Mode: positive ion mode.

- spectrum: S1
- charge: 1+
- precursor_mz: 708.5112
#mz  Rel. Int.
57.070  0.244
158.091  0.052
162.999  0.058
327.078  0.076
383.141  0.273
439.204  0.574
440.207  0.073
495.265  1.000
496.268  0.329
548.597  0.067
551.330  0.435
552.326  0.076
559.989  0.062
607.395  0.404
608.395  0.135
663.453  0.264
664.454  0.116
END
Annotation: Neutral losses: C2H7N to 663.453. Small ions: 57.070 C4H9+. Elutes at 442 s.

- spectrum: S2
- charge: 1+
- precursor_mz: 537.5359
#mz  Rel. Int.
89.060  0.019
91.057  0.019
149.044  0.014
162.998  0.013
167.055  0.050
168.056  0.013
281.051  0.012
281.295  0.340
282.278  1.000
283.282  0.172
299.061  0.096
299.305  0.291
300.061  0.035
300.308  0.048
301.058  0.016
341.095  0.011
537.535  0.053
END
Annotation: Likely N-[2-(hexadecanoylamino)ethyl]hexadecanamide, CCCCCCCCCCCCCCCC(=O)NCCNC(=O)CCCCCCCCCCCCCCC or a close isomer (C34H68N2O2, [M+H]+). Class: Fatty Acyls. (p = 0.72). Elutes at 437 s.
Ranked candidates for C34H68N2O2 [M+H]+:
  0.72 N-[2-(hexadecanoylamino)ethyl]hexadecanamide, CCCCCCCCCCCCCCCC(=O)NCCNC(=O)CCCCCCCCCCCCCCC
  0.04 2-hexyl-N-[2-(2-hexyldecanoylamino)ethyl]decanamide, CCCCCCCCC(CCCCCC)C(=O)NCCNC(=O)C(CCCCCC)CCCCCCCC
  0.24 none of these
Fragment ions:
  537.535: precursor
  299.305: C18H39N2O+
  282.278: C18H36NO+
  281.295: C18H37N2+

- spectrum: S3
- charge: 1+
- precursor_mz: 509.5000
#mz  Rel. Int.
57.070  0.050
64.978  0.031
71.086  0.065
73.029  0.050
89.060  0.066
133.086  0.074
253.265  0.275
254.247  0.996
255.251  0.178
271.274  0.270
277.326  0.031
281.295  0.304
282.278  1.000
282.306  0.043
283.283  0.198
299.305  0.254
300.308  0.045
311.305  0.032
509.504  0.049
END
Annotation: Likely N-[2-(tetradecanoylamino)ethyl]hexadecanamide, CCCCCCCCCCCCCCCC(=O)NCCNC(=O)CCCCCCCCCCCCC or a close isomer (C32H64N2O2, [M+H]+). (p = 0.78). Elutes at 430 s.
Ranked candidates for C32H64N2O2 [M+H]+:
  0.78 N-[2-(tetradecanoylamino)ethyl]hexadecanamide, CCCCCCCCCCCCCCCC(=O)NCCNC(=O)CCCCCCCCCCCCC
  0.22 none of these
Fragment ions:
  509.504: precursor
  299.305: C18H39N2O+
  282.278: C18H36NO+
  281.295: C18H37N2+
  271.274: C16H35N2O+
  254.247: C16H32NO+
  253.265: C16H33N2+
  73.029: C3H5O2+
  71.086: C5H11+
  57.070: C4H9+

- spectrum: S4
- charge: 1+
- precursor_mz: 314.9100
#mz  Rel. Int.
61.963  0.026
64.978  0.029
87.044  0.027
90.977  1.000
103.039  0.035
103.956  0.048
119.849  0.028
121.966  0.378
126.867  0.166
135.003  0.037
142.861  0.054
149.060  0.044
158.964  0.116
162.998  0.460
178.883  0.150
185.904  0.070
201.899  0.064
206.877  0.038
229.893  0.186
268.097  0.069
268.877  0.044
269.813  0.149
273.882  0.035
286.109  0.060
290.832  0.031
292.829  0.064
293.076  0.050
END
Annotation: Reads as inorganic or metal-containing ion. (p = 0.80). Elutes at 441 s.

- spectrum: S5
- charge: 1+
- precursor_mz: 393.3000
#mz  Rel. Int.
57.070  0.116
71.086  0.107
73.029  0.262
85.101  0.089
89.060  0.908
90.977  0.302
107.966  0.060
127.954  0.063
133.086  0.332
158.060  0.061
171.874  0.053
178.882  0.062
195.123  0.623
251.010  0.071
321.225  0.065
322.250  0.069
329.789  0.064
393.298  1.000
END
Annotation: Tentative composition C22H42NaO4+. (p = 0.51). Elutes at 435 s.
Fragment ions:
  393.298: precursor
  85.101: C6H13+
  73.029: C3H5O2+
  71.086: C5H11+
  57.070: C4H9+

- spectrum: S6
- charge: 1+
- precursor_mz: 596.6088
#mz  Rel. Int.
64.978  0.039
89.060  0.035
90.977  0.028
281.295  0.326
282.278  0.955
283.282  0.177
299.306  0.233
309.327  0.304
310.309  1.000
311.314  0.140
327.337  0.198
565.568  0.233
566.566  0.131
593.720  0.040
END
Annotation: Tentatively N-[2-(heptadecanoylamino)ethyl]octadecanamide, CCCCCCCCCCCCCCCCCC(=O)NCCNC(=O)CCCCCCCCCCCCCCCC or a related isomer (C37H74N2O2, [M+NH4]+). (p = 0.51). Elutes at 450 s.
Ranked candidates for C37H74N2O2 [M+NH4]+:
  0.51 N-[2-(heptadecanoylamino)ethyl]octadecanamide, CCCCCCCCCCCCCCCCCC(=O)NCCNC(=O)CCCCCCCCCCCCCCCC
  0.49 none of these
Fragment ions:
  566.566: C35H72N3O2+ loss of C2H6
  565.568: C36H73N2O2+ loss of CH5N
  327.337: C20H43N2O+
  310.309: C20H40NO+
  309.327: C20H41N2+
  299.306: C18H39N2O+
  282.278: C18H36NO+
  281.295: C18H37N2+

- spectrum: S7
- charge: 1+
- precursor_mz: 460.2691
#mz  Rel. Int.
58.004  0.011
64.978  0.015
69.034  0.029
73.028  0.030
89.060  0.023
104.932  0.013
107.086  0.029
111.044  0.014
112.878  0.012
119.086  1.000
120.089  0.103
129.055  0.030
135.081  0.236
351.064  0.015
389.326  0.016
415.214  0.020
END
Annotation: Small ions: 119.086 C9H11+. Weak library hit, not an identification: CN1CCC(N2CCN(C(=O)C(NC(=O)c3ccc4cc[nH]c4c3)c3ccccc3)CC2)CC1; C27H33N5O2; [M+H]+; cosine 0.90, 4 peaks. Elutes at 432 s.

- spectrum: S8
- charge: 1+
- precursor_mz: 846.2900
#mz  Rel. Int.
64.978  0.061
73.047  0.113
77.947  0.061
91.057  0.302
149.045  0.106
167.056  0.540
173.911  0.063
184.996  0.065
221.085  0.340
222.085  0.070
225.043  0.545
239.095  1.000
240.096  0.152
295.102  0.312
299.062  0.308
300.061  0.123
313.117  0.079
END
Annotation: Reads as siloxane background ion. (p = 0.95). Elutes at 450 s.

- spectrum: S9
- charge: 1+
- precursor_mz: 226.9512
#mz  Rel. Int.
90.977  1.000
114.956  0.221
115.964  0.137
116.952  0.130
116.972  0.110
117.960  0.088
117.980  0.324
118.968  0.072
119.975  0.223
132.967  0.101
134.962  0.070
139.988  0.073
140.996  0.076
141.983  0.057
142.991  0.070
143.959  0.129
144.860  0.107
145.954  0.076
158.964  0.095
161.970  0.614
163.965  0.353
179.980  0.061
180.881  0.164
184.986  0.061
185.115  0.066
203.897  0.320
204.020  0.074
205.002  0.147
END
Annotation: Reads as inorganic or metal-containing ion. (p = 0.80). Elutes at 440 s.

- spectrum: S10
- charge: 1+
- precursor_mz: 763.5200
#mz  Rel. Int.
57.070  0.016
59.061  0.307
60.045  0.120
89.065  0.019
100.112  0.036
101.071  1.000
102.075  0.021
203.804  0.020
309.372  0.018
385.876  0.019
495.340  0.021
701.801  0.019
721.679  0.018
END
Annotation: Small ions: 101.071 C4H9N2O+, 60.045 C2H6NO+, 59.061 C2H7N2+. Elutes at 445 s.

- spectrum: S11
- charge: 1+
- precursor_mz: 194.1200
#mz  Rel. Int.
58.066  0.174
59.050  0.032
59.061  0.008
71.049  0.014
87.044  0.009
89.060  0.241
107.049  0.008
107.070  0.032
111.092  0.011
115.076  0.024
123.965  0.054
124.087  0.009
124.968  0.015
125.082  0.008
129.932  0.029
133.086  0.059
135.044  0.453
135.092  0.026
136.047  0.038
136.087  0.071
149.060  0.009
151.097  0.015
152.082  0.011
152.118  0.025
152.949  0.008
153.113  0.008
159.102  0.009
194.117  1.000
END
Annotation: C11H16NO2+; most likely C11H15NO2 as [M+H]+. No structure assigned. (p = 0.87). Elutes at 439 s.
Fragment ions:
  194.117: precursor
  135.044: C8H7O2+ loss of C3H9N
  115.076: C6H11O2+ loss of C5H5N
  59.050: C3H7O+ loss of C8H9NO
  58.066: C3H8N+ loss of C8H8O2

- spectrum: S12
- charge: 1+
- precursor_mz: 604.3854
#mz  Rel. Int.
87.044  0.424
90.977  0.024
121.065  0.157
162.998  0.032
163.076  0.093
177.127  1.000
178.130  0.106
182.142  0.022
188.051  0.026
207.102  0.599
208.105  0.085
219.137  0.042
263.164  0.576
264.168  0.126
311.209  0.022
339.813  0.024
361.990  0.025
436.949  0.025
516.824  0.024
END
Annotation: [M+NH4]+ of C34H50O8, probably Cc1cc(CCC(=O)OCCOCCOCCOC(=O)CCc2cc(C)c(O)c(C(C)(C)C)c2)cc(C(C)(C)C)c1O. Class: Benzene and substituted derivatives. (p = 0.85). Elutes at 444 s.
Ranked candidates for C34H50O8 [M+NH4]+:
  0.85 Cc1cc(CCC(=O)OCCOCCOCCOC(=O)CCc2cc(C)c(O)c(C(C)(C)C)c2)cc(C(C)(C)C)c1O
  0.15 none of these
Fragment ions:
  263.164: C16H23O3+ (*CCOC(=O)CCc1cc(C)c(O)c(C(C)(C)C)c1)
  219.137: C14H19O2+ (*C(=O)CCc1cc(C)c(O)c(C(C)(C)C)c1)
  207.102: C12H15O3+
  177.127: C12H17O+ (*Cc1cc(C)c(O)c(C(C)(C)C)c1)
  163.076: C10H11O2+
  121.065: C8H9O+
  87.044: C4H7O2+

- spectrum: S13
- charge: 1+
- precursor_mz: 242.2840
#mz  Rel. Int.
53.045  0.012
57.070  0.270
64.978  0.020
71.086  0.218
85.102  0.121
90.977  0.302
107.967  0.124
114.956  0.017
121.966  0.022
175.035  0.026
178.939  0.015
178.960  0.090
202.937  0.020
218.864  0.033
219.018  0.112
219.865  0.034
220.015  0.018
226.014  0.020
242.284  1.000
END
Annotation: The ion is C16H36N+. Elutes at 442 s.

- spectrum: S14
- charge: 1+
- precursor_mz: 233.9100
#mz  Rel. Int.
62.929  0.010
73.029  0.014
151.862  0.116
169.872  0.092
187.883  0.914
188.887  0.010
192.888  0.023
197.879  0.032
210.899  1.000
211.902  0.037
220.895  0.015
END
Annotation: Reads as inorganic or metal-containing ion. (p = 0.80). Elutes at 445 s.

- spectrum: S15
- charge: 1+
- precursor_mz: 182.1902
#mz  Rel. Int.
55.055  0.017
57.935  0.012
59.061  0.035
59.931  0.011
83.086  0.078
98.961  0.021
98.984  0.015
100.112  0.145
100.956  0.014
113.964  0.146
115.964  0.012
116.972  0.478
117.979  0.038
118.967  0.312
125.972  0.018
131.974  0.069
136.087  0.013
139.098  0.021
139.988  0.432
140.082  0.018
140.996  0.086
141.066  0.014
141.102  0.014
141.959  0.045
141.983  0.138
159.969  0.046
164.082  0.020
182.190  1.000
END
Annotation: The ion is C12H24N+. Some main peaks are unassigned, so the spectrum may be mixed. Elutes at 436 s.

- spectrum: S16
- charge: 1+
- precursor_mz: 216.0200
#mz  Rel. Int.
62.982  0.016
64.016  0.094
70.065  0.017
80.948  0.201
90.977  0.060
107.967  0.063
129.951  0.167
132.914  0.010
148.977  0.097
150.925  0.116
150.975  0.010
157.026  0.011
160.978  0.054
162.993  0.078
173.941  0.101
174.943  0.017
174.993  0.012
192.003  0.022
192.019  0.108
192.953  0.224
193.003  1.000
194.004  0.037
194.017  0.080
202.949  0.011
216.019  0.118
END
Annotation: Reads as inorganic or metal-containing ion. This scan alone may not settle the call. (p = 0.68). Elutes at 453 s.

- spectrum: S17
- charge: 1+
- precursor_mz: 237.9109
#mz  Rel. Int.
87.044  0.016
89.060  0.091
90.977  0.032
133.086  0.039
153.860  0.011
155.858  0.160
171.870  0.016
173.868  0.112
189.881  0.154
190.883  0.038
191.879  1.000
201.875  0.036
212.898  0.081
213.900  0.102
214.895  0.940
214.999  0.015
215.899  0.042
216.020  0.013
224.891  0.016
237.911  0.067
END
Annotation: Reads as inorganic or metal-containing ion. (p = 0.80). Elutes at 438 s.

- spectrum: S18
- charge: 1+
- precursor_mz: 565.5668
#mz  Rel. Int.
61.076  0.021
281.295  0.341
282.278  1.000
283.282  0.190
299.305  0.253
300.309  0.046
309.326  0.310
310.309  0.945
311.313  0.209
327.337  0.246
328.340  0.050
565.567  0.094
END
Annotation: Likely N-[2-(hexadecanoylamino)ethyl]octadecanamide, CCCCCCCCCCCCCCCCCC(=O)NCCNC(=O)CCCCCCCCCCCCCCC or a close isomer (C36H72N2O2, [M+H]+). Class: Fatty Acyls. (p = 0.73). Elutes at 450 s.
Ranked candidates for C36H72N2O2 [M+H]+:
  0.73 N-[2-(hexadecanoylamino)ethyl]octadecanamide, CCCCCCCCCCCCCCCCCC(=O)NCCNC(=O)CCCCCCCCCCCCCCC
  0.27 none of these
Fragment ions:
  565.567: precursor
  327.337: C20H43N2O+
  310.309: C20H40NO+
  309.326: C20H41N2+
  299.305: C18H39N2O+
  282.278: C18H36NO+
  281.295: C18H37N2+

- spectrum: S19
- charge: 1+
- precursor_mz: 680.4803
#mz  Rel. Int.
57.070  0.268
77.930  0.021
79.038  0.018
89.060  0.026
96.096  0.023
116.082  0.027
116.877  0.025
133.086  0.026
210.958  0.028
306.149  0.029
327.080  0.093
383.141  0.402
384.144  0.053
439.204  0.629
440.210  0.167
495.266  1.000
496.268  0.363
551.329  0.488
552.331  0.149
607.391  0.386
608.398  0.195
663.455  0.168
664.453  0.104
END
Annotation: [M+NH4]+ of C42H63O4P, probably Tris(2,4-di-tert-butylphenyl)phosphate, CC(C)(C)c1ccc(OP(=O)(Oc2ccc(C(C)(C)C)cc2C(C)(C)C)Oc2ccc(C(C)(C)C)cc2C(C)(C)C)c(C(C)(C)C)c1. Class: Organic phosphoric acids and derivatives. (p = 0.86). Elutes at 446 s.
Ranked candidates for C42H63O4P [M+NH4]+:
  0.86 Tris(2,4-di-tert-butylphenyl)phosphate, CC(C)(C)c1ccc(OP(=O)(Oc2ccc(C(C)(C)C)cc2C(C)(C)C)Oc2ccc(C(C)(C)C)cc2C(C)(C)C)c(C(C)(C)C)c1
  0.14 none of these
Fragment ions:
  664.453: C41H63NO4P+ loss of CH4
  663.455: C42H64O4P+ loss of NH3
  607.391: C38H56O4P+ loss of C4H11N
  551.329: C34H48O4P+ loss of C8H19N
  495.266: C30H40O4P+ loss of C12H27N
  439.204: C26H32O4P+
  383.141: C22H24O4P+
  57.070: C4H9+ (*C(C)(C)C)

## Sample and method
MS platform: Q Exactive
Run type: blank
Title: ONR RatStudy
Tags: Sleep Deprivation
